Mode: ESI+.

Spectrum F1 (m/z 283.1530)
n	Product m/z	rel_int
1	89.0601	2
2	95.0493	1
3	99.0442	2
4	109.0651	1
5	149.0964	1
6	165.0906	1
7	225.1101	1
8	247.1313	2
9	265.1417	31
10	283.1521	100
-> Likely formula C13H24O5 ([M+Na]+, ion C13H24NaO5+). Retention time: 142 s.
Assigned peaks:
  89.0601 C4H9O2+
  99.0442 C5H7O2+
  225.1101 C10H18NaO4+ (C3H6O lost)
  265.1417 C13H22NaO4+ (H2O lost)
  283.1521 C13H24NaO5+ (precursor)

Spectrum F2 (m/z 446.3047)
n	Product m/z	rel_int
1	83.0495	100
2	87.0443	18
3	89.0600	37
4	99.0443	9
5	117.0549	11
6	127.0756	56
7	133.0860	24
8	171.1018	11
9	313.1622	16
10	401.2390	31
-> Small ions: 171.1018 C9H15O3+, 133.0860 C6H13O3+, 127.0756 C7H11O2+, 117.0549 C5H9O3+, 99.0443 C5H7O2+, 89.0600 C4H9O2+, 87.0443 C4H7O2+, 83.0495 C5H7O+. Commonly read as 133.0860 (polyethylene glycol unit), 89.0600 (polyethylene glycol unit), though other structures fit. Retention time: 142 s.

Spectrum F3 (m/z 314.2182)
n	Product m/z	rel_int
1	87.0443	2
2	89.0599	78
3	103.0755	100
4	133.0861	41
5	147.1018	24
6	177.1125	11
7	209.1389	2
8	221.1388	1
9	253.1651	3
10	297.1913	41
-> [M+NH4]+ of C13H28O7, probably hexaethylene glycol monomethyl ether, COCCOCCOCCOCCOCCOCCO. Retention time: 144 s.
Assigned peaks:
  89.0599 C4H9O2+
  103.0755 C5H11O2+ from *CCOCCOC
  133.0861 C6H13O3+
  147.1018 C7H15O3+ from *CCOCCOCCOC
  297.1913 C13H29O7+ (NH3 lost)
Chance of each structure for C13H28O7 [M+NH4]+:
  hexaethylene glycol monomethyl ether, COCCOCCOCCOCCOCCOCCO: 0.80
  something else: 0.20

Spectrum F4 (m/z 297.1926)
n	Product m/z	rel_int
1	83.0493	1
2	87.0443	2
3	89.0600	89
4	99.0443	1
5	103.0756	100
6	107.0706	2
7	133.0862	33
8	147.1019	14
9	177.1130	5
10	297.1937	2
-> [M+H]+ of C13H28O7, probably hexaethylene glycol monomethyl ether, COCCOCCOCCOCCOCCOCCO. Class: Organooxygen compounds. Retention time: 144 s.
Assigned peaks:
  89.0600 C4H9O2+
  103.0756 C5H11O2+ from *CCOCCOC
  133.0862 C6H13O3+
  147.1019 C7H15O3+ from *CCOCCOCCOC
  177.1130 C8H17O4+
  297.1937 C13H29O7+ (precursor)
Chance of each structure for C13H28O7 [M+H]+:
  hexaethylene glycol monomethyl ether, COCCOCCOCCOCCOCCOCCO: 0.76
  something else: 0.24

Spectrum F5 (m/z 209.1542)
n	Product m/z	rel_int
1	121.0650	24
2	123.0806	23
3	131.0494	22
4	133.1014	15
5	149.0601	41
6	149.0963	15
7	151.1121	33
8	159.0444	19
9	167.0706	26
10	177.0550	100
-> Ion formula C13H21O2+; adduct and structure open. Retention time: 146 s.

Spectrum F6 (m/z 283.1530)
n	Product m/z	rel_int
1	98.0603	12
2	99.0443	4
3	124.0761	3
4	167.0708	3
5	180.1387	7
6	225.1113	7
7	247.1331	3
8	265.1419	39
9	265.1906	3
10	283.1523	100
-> Best ion formula, uncertain: C13H24NaO5+. This scan alone may not settle the call. Retention time: 148 s.
Assigned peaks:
  99.0443 C5H7O2+
  265.1419 C13H22NaO4+ (H2O lost)
  283.1523 C13H24NaO5+ (precursor)

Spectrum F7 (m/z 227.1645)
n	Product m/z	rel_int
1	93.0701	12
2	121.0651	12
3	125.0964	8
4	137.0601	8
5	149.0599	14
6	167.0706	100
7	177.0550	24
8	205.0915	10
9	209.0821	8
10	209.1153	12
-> Ion formula C13H23O3+; adduct and structure open. This scan alone may not settle the call. Much of the strong signal is not assigned to this ion. Retention time: 155 s.

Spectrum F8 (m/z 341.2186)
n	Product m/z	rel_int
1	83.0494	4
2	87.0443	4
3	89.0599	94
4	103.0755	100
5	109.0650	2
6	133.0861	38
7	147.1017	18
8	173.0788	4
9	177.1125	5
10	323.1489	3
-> [M+H]+ of C15H32O8; best candidate, uncertain: COCCOCCOCCOCCOCCOCCOCCO. Class: Organooxygen compounds. Retention time: 155 s.
Assigned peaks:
  83.0494 C5H7O+
  89.0599 C4H9O2+
  103.0755 C5H11O2+
  133.0861 C6H13O3+
  147.1017 C7H15O3+
  177.1125 C8H17O4+
Chance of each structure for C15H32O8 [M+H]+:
  COCCOCCOCCOCCOCCOCCOCCO: 0.69
  something else: 0.31

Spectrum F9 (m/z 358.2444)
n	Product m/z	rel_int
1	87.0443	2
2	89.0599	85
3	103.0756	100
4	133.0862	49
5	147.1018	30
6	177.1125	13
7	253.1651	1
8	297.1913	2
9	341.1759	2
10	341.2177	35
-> [M+NH4]+ of C15H32O8, probably COCCOCCOCCOCCOCCOCCOCCO. Retention time: 156 s.
Assigned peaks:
  89.0599 C4H9O2+
  103.0756 C5H11O2+ from *CCOCCOC
  133.0862 C6H13O3+
  147.1018 C7H15O3+ from *CCOCCOCCOC
  177.1125 C8H17O4+
  341.2177 C15H33O8+ (NH3 lost)
Chance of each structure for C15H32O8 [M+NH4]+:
  COCCOCCOCCOCCOCCOCCOCCO: 0.76
  something else: 0.24

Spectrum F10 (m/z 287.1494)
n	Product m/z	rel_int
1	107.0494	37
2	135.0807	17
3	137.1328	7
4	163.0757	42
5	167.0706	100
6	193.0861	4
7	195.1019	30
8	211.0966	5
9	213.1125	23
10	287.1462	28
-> [M+H]+ of C14H22O6; best candidate, uncertain: COc1cc(CCCO)cc(OC)c1OC(CO)CO. Class: Benzene and substituted derivatives. Retention time: 158 s.
Assigned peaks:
  107.0494 C7H7O+
  135.0807 C9H11O+
  137.1328 C10H17+
  167.0706 C9H11O3+
  193.0861 C11H13O3+ (C3H10O3 lost)
  195.1019 C11H15O3+ (C3H8O3 lost)
  211.0966 C11H15O4+ (C3H8O2 lost)
  213.1125 C11H17O4+ (C3H6O2 lost)
  287.1462 C14H23O6+ (precursor)
Chance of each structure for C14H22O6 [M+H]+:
  COc1cc(CCCO)cc(OC)c1OC(CO)CO: 0.66
  something else: 0.34

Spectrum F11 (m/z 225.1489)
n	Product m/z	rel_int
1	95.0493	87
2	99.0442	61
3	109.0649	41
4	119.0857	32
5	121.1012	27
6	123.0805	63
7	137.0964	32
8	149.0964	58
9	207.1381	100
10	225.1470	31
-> Likely formula C13H20O3 ([M+H]+, ion C13H21O3+). Retention time: 160 s.
Assigned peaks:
  95.0493 C6H7O+
  99.0442 C5H7O2+
  109.0649 C7H9O+
  119.0857 C9H11+
  121.1012 C9H13+
  123.0805 C8H11O+
  137.0964 C9H13O+ (C4H8O2 lost)
  149.0964 C10H13O+ (C3H8O2 lost)
  207.1381 C13H19O2+ (H2O lost)
  225.1470 C13H21O3+ (precursor)

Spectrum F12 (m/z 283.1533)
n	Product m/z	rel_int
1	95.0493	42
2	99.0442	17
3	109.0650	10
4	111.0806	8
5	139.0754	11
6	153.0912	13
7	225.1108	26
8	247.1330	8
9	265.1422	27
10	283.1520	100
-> Candidate ion formulas, none certain: C13H24NaO5+ 0.17. Neutral losses: H2O to 265.1422, 2 H2O to 247.1330. Small ions: 111.0806 C7H11O+, 109.0650 C7H9O+, 99.0442 C5H7O2+, 95.0493 C6H7O+. Retention time: 161 s.

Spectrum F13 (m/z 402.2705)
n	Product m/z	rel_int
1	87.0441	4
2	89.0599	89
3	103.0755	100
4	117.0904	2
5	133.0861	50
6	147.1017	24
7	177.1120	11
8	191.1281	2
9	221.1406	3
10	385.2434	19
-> [M+NH4]+ of C17H36O9, probably COCCOCCOCCOCCOCCOCCOCCOCCO. Class: Organooxygen compounds. Retention time: 165 s.
Assigned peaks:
  87.0441 C4H7O2+
  89.0599 C4H9O2+
  103.0755 C5H11O2+ from *CCOCCOC
  133.0861 C6H13O3+
  147.1017 C7H15O3+ from *CCOCCOCCOC
  177.1120 C8H17O4+
  385.2434 C17H37O9+ (NH3 lost)
Chance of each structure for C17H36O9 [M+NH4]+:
  COCCOCCOCCOCCOCCOCCOCCOCCO: 0.77
  something else: 0.23

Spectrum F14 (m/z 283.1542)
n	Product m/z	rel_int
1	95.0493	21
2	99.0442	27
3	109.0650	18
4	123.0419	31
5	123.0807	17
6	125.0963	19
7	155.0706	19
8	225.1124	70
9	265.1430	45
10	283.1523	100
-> Neutral losses: H2O to 265.1430. Small ions: 155.0706 C8H11O3+, 125.0963 C8H13O+, 123.0807 C8H11O+, 109.0650 C7H9O+, 99.0442 C5H7O2+, 95.0493 C6H7O+. Retention time: 169 s.

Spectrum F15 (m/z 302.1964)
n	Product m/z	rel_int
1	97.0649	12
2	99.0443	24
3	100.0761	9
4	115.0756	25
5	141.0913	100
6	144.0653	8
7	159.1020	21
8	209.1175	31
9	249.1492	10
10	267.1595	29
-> Likely formula C15H24O5 ([M+NH4]+, ion C15H28NO5+). Retention time: 182 s.
Assigned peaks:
  97.0649 C6H9O+
  99.0443 C5H7O2+
  115.0756 C6H11O2+
  141.0913 C8H13O2+
  159.1020 C8H15O3+
  209.1175 C12H17O3+ (C3H11NO2 lost)
  249.1492 C15H21O3+ (2 H2O + NH3 lost)
  267.1595 C15H23O4+ (H2O + NH3 lost)

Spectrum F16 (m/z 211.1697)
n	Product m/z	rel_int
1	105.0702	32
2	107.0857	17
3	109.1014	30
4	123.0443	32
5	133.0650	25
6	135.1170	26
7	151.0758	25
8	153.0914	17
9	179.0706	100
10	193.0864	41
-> Likely formula C13H22O2 ([M+H]+, ion C13H23O2+). Much of the strong signal is not assigned to this ion. Retention time: 189 s.

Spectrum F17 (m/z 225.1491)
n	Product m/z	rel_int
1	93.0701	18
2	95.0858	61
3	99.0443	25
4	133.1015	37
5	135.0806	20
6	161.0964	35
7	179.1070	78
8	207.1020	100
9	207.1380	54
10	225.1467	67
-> Neutral losses: H2O to 207.1380, C2H6O to 179.1070. Small ions: 135.0806 C9H11O+, 133.1015 C10H13+, 99.0443 C5H7O2+, 95.0858 C7H11+, 93.0701 C7H9+. Retention time: 190 s.

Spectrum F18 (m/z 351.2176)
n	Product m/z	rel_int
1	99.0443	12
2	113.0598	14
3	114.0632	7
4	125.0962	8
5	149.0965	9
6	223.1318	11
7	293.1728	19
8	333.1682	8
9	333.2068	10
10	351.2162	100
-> Ion formula C20H31O5+; adduct and structure open. Retention time: 192 s.
Assigned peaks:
  99.0443 C5H7O2+
  113.0598 C6H9O2+
  125.0962 C8H13O+
  149.0965 C10H13O+
  333.2068 C20H29O4+ (H2O lost)
  351.2162 C20H31O5+ (precursor)

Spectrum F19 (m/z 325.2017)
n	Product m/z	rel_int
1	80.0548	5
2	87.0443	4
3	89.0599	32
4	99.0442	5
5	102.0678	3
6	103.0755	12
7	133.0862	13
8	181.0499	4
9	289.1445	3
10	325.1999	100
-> Likely formula C18H28O5 ([M+H]+, ion C18H29O5+). This scan alone may not settle the call. Retention time: 192 s.
Assigned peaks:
  87.0443 C4H7O2+
  99.0442 C5H7O2+
  103.0755 C5H11O2+
  181.0499 C9H9O4+
  325.1999 C18H29O5+ (precursor)

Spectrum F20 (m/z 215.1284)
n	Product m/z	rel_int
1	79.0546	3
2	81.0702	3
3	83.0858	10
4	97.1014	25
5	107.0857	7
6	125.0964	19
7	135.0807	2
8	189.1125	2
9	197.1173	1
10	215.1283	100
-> [M+H]+ of C11H18O4; best candidate, uncertain: Ethylene azelate, O=C1CCCCCCCC(=O)OCCO1. Retention time: 193 s.
Assigned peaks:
  79.0546 C6H7+
  81.0702 C6H9+
  83.0858 C6H11+
  97.1014 C7H13+
  107.0857 C8H11+
  125.0964 C8H13O+ (C3H6O3 lost)
  135.0807 C9H11O+ (C2H8O3 lost)
  189.1125 C9H17O4+ (C2H2 lost)
  197.1173 C11H17O3+ (H2O lost)
  215.1283 C11H19O4+ (precursor)
Chance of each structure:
  Ethylene azelate, O=C1CCCCCCCC(=O)OCCO1 as [M+H]+: 0.52
  9-(2-hydroxyethoxy)-9-oxononanoic acid, O=C(O)CCCCCCCC(=O)OCCO as [M+H-H2O]+ (in silico): 0.05
  something else: 0.43

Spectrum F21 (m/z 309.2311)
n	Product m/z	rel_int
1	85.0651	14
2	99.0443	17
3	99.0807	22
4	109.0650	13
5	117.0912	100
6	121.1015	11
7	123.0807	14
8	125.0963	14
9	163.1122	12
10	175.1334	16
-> Small ions: 121.1015 C9H13+, 117.0912 C6H13O2+, 109.0650 C7H9O+, 99.0807 C6H11O+, 99.0443 C5H7O2+, 85.0651 C5H9O+. Retention time: 196 s.

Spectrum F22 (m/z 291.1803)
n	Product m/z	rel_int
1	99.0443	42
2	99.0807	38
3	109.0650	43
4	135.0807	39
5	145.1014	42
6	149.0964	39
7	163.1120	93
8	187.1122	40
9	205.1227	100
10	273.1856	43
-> Likely formula C14H26O6 ([M+H]+, ion C14H27O6+). This scan alone may not settle the call. Retention time: 203 s.
Assigned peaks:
  99.0443 C5H7O2+
  99.0807 C6H11O+
  109.0650 C7H9O+
  135.0807 C9H11O+
  145.1014 C11H13+
  149.0964 C10H13O+
  163.1120 C11H15O+
  187.1122 C13H15O+
  205.1227 C13H17O2+ (CH10O4 lost)

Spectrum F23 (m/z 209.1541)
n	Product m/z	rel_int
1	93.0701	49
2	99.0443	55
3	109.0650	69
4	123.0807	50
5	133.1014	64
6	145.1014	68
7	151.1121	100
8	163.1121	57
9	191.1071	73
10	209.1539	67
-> Likely formula C13H20O2 ([M+H]+, ion C13H21O2+). Retention time: 203 s.
Assigned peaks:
  93.0701 C7H9+
  99.0443 C5H7O2+
  109.0650 C7H9O+
  123.0807 C8H11O+ (C5H10O lost)
  133.1014 C10H13+ (C3H8O2 lost)
  145.1014 C11H13+ (C2H8O2 lost)
  151.1121 C10H15O+ (C3H6O lost)
  163.1121 C11H15O+ (C2H6O lost)
  209.1539 C13H21O2+ (precursor)

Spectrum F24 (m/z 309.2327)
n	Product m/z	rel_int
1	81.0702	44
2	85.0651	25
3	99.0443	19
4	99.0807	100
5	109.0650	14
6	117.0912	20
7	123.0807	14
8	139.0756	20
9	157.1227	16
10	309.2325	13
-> Small ions: 109.0650 C7H9O+, 99.0807 C6H11O+, 99.0443 C5H7O2+, 85.0651 C5H9O+, 81.0702 C6H9+. Retention time: 204 s.

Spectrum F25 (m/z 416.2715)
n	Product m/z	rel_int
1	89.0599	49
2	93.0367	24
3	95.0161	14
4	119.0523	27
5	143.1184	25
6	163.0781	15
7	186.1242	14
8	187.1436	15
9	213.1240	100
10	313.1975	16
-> Small ions: 143.1184 C7H15N2O+, 89.0599 C4H9O2+. Commonly read as 89.0599 (polyethylene glycol unit), though other structures fit. Retention time: 205 s.

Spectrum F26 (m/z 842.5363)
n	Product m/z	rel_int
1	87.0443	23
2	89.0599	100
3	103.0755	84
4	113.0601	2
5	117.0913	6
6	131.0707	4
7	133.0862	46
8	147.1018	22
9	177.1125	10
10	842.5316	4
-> Likely formula C37H76O19 ([M+NH4]+, ion C37H80NO19+). Retention time: 206 s.
Assigned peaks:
  87.0443 C4H7O2+
  89.0599 C4H9O2+
  103.0755 C5H11O2+
  117.0913 C6H13O2+
  133.0862 C6H13O3+
  147.1018 C7H15O3+
  177.1125 C8H17O4+
  842.5316 C37H80NO19+ (precursor)
Chance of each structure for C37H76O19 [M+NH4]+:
  COCCOCCOCCOCCOCCOCCOCCOCCOCCOCCOCCOCCOCCOCCOCCOCCOCCOCCO: 0.49
  something else: 0.51

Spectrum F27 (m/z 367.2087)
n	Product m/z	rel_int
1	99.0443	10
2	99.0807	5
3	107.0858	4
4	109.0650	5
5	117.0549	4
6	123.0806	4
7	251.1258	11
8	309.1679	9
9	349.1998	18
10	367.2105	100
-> Likely formula C18H32O6 ([M+Na]+, ion C18H32NaO6+). This scan alone may not settle the call. Retention time: 207 s.
Assigned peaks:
  99.0443 C5H7O2+
  99.0807 C6H11O+
  107.0858 C8H11+
  109.0650 C7H9O+
  117.0549 C5H9O3+
  123.0806 C8H11O+
  251.1258 C12H20NaO4+
  309.1679 C15H26NaO5+ (C3H6O lost)
  349.1998 C18H30NaO5+ (H2O lost)
  367.2105 C18H32NaO6+ (precursor)
Chance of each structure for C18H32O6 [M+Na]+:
  delta14-9-PhytoF, CCC(O)C=CC(O)C1CC(O)C(CCCCCCCC(=O)O)O1: 0.05
  delta10-13-PhytoF, CCC1OC(C(O)C=CC(O)CCCCCCCC(=O)O)CC1O: 0.04
  something else: 0.91

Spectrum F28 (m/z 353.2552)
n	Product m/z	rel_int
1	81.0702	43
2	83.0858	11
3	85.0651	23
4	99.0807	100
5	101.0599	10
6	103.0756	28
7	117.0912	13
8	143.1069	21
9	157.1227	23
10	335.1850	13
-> Likely formula C17H36O7 ([M+H]+, ion C17H37O7+). This scan alone may not settle the call. Retention time: 212 s.
Assigned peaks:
  81.0702 C6H9+
  83.0858 C6H11+
  85.0651 C5H9O+
  99.0807 C6H11O+
  101.0599 C5H9O2+
  103.0756 C5H11O2+
  117.0912 C6H13O2+
  143.1069 C8H15O2+
  157.1227 C9H17O2+

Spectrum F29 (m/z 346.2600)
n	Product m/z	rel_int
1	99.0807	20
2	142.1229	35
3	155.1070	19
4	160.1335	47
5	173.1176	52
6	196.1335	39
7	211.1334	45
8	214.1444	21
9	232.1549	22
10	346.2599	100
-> Likely formula C18H35NO5 ([M+H]+, ion C18H36NO5+). Retention time: 214 s.
Assigned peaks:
  99.0807 C6H11O+
  142.1229 C8H16NO+
  155.1070 C9H15O2+
  160.1335 C8H18NO2+
  173.1176 C9H17O3+
  214.1444 C11H20NO3+
  232.1549 C11H22NO4+
  346.2599 C18H36NO5+ (precursor)

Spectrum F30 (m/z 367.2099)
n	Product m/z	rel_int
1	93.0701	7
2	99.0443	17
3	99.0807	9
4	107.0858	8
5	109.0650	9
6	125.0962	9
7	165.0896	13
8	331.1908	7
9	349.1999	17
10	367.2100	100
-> Best ion formula, uncertain: C18H32NaO6+. This scan alone may not settle the call. Retention time: 214 s.
Assigned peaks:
  93.0701 C7H9+
  99.0443 C5H7O2+
  99.0807 C6H11O+
  107.0858 C8H11+
  109.0650 C7H9O+
  125.0962 C8H13O+
  165.0896 C8H14NaO2+
  349.1999 C18H30NaO5+ (H2O lost)
  367.2100 C18H32NaO6+ (precursor)

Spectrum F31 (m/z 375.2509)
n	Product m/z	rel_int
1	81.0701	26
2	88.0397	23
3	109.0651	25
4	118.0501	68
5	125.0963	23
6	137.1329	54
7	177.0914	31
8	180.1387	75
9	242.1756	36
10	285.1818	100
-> Likely formula C18H34N2O6 ([M+H]+, ion C18H35N2O6+). This scan alone may not settle the call. Retention time: 215 s.
Assigned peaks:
  81.0701 C6H9+
  88.0397 C3H6NO2+
  109.0651 C7H9O+
  118.0501 C4H8NO3+
  125.0963 C8H13O+
  137.1329 C10H17+
  177.0914 C11H13O2+
  180.1387 C11H18NO+
  242.1756 C13H24NO3+
  285.1818 C14H25N2O4+ (C4H10O2 lost)

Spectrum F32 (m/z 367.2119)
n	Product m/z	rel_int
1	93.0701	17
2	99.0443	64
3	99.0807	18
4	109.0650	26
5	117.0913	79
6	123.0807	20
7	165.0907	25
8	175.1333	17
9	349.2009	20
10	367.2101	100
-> Best ion formula, uncertain: C20H31O6+. This scan alone may not settle the call. Retention time: 218 s.
Assigned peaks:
  93.0701 C7H9+
  99.0443 C5H7O2+
  99.0807 C6H11O+
  109.0650 C7H9O+
  117.0913 C6H13O2+
  123.0807 C8H11O+
  165.0907 C10H13O2+
  175.1333 C9H19O3+
  349.2009 C20H29O5+ (H2O lost)
  367.2101 C20H31O6+ (precursor)

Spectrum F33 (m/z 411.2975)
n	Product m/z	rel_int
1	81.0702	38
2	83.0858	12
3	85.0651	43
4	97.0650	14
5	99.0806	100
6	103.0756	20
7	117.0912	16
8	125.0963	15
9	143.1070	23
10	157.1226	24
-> Best ion formula, uncertain: C20H43O8+. This scan alone may not settle the call. Retention time: 229 s.
Assigned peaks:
  81.0702 C6H9+
  83.0858 C6H11+
  85.0651 C5H9O+
  97.0650 C6H9O+
  99.0806 C6H11O+
  103.0756 C5H11O2+
  117.0912 C6H13O2+
  125.0963 C8H13O+
  143.1070 C8H15O2+
  157.1226 C9H17O2+

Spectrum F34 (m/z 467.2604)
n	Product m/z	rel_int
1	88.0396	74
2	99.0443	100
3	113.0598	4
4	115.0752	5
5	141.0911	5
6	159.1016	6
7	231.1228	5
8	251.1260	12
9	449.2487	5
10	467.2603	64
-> Best ion formula, uncertain: C23H40NaO8+. This scan alone may not settle the call. Retention time: 235 s.
Assigned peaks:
  99.0443 C5H7O2+
  115.0752 C6H11O2+
  141.0911 C8H13O2+
  159.1016 C8H15O3+
  231.1228 C11H19O5+
  251.1260 C12H20NaO4+
  467.2603 C23H40NaO8+ (precursor)

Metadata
Source given for the study: Homo sapiens
Acquired on: Q Exactive
Preparation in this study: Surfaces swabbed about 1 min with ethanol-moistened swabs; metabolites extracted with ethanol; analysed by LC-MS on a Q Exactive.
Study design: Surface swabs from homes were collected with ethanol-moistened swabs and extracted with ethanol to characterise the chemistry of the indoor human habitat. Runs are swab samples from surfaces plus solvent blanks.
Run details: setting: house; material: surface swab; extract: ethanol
Title: Homechem LCMS data
